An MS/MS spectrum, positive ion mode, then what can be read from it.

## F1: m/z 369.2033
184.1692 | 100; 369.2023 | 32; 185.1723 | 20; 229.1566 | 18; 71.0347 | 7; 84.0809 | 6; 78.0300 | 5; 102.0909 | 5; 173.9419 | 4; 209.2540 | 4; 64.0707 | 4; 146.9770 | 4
Low-mass fragments fit 102.0909 C5H12NO+, 84.0809 C5H10N+. Retention 0.7 min.

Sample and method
Source: Alternaria
MS platform: Q Exactive
Sample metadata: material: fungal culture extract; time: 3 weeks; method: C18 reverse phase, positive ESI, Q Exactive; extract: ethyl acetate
Study: Chemical and Genetic Fungal Diversity
Keywords: LCMS, ALTERNARIA
Accession: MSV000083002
